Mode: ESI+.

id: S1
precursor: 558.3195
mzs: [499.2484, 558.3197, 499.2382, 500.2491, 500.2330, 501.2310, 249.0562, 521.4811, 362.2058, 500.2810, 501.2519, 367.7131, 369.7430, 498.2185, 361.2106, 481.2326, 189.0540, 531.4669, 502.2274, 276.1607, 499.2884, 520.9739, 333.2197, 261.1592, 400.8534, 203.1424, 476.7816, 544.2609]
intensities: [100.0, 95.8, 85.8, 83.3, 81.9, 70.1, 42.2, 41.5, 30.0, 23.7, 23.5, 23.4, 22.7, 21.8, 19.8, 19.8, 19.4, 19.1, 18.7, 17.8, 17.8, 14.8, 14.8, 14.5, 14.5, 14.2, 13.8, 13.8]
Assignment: Ranked ion formulas (unconfirmed): C28H49NO8P+ (65% of fragment height). Losses from the precursor: C3H9N to 499.2484. tR 15.1 min. Energy setting: 15.

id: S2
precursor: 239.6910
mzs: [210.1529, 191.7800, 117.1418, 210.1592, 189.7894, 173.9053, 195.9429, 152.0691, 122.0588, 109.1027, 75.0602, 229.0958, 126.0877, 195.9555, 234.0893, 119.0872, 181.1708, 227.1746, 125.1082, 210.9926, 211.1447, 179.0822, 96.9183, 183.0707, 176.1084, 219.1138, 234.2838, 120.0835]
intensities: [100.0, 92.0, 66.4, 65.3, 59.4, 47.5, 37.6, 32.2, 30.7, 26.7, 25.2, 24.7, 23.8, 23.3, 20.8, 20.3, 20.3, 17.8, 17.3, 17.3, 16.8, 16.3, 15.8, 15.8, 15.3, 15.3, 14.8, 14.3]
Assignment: Unassigned. tR 15.1 min. Energy setting: 15.

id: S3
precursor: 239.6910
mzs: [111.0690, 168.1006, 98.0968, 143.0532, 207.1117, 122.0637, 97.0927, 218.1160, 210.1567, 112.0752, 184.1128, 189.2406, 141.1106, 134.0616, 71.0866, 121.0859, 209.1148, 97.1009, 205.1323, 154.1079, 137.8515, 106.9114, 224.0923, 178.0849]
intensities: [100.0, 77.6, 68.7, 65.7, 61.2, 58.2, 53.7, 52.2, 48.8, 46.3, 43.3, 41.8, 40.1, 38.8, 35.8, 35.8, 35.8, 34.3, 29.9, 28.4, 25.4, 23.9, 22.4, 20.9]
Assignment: Unassigned. tR 15.1 min. Energy setting: 15.

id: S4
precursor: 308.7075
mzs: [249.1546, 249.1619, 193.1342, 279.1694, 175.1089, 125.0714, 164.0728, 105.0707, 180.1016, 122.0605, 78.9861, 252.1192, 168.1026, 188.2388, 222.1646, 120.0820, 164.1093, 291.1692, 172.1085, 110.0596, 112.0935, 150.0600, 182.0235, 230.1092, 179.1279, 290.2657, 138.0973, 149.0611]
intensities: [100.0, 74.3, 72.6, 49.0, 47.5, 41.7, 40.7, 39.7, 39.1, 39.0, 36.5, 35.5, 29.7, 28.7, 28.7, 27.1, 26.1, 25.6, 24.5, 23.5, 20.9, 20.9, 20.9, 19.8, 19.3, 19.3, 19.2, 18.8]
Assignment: No confident match or formula. The spectrum may be mixed. tR 15.2 min. Energy setting: 15.

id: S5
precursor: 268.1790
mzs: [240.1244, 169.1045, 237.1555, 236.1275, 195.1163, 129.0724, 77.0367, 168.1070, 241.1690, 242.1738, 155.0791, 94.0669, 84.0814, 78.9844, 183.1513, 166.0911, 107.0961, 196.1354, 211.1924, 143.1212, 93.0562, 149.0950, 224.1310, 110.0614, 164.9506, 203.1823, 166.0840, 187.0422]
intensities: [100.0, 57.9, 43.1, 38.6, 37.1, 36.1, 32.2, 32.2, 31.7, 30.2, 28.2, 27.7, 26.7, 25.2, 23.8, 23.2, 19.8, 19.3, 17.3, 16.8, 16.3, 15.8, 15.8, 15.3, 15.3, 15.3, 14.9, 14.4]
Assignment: Losses from the precursor: HCN to 241.1690. Low-mass fragments fit 84.0814 C5H10N+. Possible markers: 84.0814 (lysine or pipecolate immonium). tR 15.2 min. Energy setting: 15.

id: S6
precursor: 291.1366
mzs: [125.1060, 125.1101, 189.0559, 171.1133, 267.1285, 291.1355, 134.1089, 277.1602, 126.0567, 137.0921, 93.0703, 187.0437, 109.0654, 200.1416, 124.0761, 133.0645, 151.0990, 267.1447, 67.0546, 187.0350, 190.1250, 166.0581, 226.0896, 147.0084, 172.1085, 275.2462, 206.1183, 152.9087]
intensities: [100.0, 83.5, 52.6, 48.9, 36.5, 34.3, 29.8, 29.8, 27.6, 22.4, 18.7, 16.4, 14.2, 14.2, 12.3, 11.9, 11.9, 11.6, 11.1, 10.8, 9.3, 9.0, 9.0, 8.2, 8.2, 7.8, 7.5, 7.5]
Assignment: Low-mass fragments fit 93.0703 C7H9+, 67.0546 C5H7+. tR 15.2 min. Energy setting: 15.

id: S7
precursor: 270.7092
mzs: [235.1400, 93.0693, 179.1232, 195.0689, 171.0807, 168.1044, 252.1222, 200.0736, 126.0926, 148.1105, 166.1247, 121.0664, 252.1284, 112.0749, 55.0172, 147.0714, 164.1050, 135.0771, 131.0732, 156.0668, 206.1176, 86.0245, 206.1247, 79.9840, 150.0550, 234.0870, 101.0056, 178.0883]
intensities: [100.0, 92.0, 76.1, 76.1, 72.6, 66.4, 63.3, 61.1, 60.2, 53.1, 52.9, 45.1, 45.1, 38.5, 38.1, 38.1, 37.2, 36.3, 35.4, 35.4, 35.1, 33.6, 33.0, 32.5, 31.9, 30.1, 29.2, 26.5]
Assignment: Low-mass fragments fit 55.0172 C3H3O+. tR 15.2 min. Energy setting: 15.

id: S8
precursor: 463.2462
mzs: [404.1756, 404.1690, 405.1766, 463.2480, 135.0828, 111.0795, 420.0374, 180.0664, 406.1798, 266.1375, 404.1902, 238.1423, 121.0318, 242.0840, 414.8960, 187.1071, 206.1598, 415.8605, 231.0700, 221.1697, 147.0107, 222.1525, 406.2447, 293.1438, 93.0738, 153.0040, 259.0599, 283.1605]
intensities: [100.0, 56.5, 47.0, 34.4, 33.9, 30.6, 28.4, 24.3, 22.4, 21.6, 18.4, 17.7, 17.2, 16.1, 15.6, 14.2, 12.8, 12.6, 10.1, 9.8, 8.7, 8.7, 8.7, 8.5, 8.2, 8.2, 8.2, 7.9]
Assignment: Losses from the precursor: C3H9N to 404.1756, C3H9N to 404.1690. tR 15.2 min. Energy setting: 15.

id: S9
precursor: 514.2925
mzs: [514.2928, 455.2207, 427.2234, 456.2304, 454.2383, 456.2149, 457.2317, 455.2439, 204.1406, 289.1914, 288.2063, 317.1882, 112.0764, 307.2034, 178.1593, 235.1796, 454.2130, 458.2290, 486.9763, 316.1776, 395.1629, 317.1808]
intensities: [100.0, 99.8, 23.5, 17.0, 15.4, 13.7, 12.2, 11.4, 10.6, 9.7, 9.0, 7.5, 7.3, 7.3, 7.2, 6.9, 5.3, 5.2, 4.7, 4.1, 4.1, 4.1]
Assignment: Ranked ion formulas (unconfirmed): C33H40NO4+ (89% of fragment height). Losses from the precursor: C3H9N to 455.2207. tR 15.2 min. Energy setting: 15.

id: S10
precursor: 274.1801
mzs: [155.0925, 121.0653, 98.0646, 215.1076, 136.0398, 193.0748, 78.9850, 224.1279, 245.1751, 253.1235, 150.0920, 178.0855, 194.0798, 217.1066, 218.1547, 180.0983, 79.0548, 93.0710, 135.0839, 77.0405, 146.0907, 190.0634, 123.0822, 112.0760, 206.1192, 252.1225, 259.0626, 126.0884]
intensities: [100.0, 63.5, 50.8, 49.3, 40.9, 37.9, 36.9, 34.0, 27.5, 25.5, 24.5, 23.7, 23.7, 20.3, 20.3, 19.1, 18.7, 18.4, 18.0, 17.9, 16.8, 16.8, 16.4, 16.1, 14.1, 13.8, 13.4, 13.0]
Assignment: Losses from the precursor: C3H9N to 215.1076, C5H8 to 206.1192. Low-mass fragments fit 93.0710 C7H9+, 79.0548 C6H7+. tR 15.2 min. Energy setting: 15.

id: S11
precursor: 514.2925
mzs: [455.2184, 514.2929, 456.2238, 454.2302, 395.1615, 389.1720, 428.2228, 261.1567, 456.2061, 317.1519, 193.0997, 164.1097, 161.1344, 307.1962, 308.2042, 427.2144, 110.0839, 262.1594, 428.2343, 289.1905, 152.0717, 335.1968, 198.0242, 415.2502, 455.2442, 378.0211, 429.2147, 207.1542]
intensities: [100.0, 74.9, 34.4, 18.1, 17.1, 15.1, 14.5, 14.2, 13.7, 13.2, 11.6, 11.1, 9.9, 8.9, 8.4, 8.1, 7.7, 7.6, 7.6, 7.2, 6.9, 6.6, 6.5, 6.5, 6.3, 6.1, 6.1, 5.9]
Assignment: Ranked ion formulas (unconfirmed): C25H44N3O6S+ (90% of fragment height). Losses from the precursor: C3H9N to 455.2184. tR 15.2 min. Energy setting: 15.

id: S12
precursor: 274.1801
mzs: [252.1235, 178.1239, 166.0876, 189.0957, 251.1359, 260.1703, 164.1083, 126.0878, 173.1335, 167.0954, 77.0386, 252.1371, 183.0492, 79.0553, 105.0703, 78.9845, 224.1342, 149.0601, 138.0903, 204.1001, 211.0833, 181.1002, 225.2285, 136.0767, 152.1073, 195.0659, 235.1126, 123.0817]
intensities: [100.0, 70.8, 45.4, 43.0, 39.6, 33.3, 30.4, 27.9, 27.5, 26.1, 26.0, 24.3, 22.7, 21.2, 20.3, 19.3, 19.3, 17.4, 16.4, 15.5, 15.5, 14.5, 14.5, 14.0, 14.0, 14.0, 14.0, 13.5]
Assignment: Low-mass fragments fit 123.0817 C8H11O+, 79.0553 C6H7+. tR 15.2 min. Energy setting: 15.

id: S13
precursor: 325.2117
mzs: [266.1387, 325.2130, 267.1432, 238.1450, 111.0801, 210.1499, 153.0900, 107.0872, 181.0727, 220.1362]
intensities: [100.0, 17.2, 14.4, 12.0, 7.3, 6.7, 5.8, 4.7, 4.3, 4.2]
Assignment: Ranked ion formulas (unconfirmed): C17H29N2O4+ (73% of fragment height). Losses from the precursor: C3H9N to 266.1387. tR 15.2 min. Energy setting: 15.

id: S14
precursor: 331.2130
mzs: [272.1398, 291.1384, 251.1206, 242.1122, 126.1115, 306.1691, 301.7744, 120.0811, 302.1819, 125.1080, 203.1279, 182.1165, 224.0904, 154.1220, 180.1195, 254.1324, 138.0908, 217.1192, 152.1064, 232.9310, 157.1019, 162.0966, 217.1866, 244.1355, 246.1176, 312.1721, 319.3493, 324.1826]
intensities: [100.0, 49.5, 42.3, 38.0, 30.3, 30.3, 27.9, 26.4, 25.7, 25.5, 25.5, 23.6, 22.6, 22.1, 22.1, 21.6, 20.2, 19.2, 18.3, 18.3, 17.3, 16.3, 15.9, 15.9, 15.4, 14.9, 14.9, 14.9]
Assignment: Losses from the precursor: C3H9N to 272.1398. Low-mass fragments fit 125.1080 C7H13N2+. tR 15.2 min. Energy setting: 15.

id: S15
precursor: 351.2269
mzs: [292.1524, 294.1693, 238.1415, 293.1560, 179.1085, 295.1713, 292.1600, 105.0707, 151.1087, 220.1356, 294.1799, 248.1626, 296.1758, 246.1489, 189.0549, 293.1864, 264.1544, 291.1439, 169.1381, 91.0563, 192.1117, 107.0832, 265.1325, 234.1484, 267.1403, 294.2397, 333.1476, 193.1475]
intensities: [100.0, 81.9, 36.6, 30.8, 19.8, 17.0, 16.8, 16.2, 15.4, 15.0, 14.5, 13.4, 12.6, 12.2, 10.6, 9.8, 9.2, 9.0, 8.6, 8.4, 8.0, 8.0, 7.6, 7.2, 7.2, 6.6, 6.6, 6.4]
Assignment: Losses from the precursor: C3H9N to 292.1524. tR 15.2 min. Energy setting: 15.

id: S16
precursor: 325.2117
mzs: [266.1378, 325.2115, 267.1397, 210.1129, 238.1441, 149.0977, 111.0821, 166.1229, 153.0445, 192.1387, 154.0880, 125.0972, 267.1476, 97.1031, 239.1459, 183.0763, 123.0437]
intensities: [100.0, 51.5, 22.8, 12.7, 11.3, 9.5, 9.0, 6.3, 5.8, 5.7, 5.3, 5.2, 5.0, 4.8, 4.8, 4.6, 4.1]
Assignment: Ranked ion formulas (unconfirmed): C17H29N2O4+ (67% of fragment height). Losses from the precursor: C3H9N to 266.1378. Low-mass fragments fit 125.0972 C8H13O+. tR 15.3 min. Energy setting: 15.

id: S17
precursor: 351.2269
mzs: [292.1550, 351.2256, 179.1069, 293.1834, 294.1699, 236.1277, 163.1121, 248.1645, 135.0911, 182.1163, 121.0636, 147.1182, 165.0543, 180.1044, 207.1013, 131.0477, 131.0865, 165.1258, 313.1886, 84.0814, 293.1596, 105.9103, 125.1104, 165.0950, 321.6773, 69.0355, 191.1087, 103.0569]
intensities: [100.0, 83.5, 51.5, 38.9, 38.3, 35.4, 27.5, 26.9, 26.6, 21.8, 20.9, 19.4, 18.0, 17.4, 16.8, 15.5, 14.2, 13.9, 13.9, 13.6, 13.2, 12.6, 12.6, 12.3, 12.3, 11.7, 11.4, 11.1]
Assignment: Ranked ion formulas (unconfirmed): C19H31N2O4+ (91% of fragment height). Top candidate: [M+H]+ of C19H30N2O4. Assuming C19H31N2O4+: assigned ions: 294.1699 C16H24NO4+, 293.1834 C16H25N2O3+, 292.1550 C16H22NO4+, 248.1645 C15H22NO2+, 236.1277 C13H18NO3+, 207.1013 C12H15O3+, 182.1163 C10H16NO2+, 179.1069 C11H15O2+, 165.1258 C11H17O+, 165.0543 C9H9O3+, 163.1121 C11H15O+, 135.0911 C8H11N2+, 131.0865 C10H11+, 131.0477 C9H7O+, 121.0636 C8H9O+, 84.0814 C5H10N+. Losses from the precursor: C3H9N to 292.1550. tR 15.3 min. Energy setting: 15.

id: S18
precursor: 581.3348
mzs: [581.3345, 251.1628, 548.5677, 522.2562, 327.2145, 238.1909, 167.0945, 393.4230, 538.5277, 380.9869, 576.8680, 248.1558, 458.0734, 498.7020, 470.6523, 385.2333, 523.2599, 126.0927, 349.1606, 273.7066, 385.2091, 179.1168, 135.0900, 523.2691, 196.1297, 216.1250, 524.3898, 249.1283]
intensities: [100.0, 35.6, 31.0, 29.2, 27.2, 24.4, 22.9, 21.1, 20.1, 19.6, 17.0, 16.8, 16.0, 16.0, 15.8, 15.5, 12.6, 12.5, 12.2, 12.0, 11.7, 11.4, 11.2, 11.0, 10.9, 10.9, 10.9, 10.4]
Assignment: Losses from the precursor: C3H9N to 522.2562. Low-mass fragments fit 126.0927 C7H12NO+. tR 15.3 min. Energy setting: 15.

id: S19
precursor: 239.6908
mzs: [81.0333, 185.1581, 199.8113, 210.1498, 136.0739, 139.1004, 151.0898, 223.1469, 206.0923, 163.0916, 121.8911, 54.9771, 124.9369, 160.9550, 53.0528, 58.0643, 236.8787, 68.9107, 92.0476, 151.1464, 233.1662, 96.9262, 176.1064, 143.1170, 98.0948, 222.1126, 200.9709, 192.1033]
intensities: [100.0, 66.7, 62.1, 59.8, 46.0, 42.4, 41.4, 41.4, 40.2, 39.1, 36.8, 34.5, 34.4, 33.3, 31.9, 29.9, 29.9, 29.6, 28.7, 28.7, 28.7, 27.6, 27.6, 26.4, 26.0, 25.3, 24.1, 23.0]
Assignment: No confident match or formula. tR 15.3 min. Energy setting: 15.

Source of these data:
MS platform: Waters SYNAPT G2-S
